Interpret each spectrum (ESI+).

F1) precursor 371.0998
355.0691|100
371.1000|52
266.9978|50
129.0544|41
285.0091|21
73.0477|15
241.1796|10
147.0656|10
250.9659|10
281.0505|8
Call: Likely siloxane background ion. Estimated probability 0.95. Eluted at 9.9 min.

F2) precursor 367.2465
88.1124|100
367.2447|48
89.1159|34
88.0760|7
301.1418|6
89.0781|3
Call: By mass alone: 88.1124 C5H14N+, 88.0760 C4H10NO+. No formula scored well. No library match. Eluted at 12.1 min.

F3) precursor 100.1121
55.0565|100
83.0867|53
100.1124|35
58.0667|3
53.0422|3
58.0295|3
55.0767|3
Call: Composition C6H14N+; not identified further. This scan alone may not settle the call. Eluted at 9.8 min.

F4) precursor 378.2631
100.1120|100 [C6H14N+]
378.2608|29 [C22H36NO4+ (precursor)]
256.9650|12
83.0863|10
257.9670|9
318.9174|5
279.1593|4
275.9776|4
274.9755|3
300.8898|3
Call: Tentative composition C22H36NO4+. The call may need more than this one scan. Estimated probability 0.53. Eluted at 11.5 min.

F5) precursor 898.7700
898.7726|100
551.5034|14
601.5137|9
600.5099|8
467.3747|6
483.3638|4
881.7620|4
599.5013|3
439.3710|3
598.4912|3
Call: Tentative composition C57H102NO6+. The selected precursor is its M+2 isotope peak. Estimated probability 0.69. Eluted at 10.1 min.

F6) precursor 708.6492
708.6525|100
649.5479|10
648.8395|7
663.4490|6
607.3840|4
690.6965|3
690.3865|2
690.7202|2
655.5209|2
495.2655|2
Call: Tentative composition C44H86NO5+. This ion alone may not settle the call. Eluted at 9.6 min.

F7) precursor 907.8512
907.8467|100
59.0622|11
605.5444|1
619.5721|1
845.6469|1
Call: Tentative composition C57H112NO6+. The selected precursor is its M+1 isotope peak. Eluted at 10.9 min.

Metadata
Preparation in this study: Serum lipid extraction.
Run type: standard
Material: lipid standards
Method: LC-QTOF positive mode
Title: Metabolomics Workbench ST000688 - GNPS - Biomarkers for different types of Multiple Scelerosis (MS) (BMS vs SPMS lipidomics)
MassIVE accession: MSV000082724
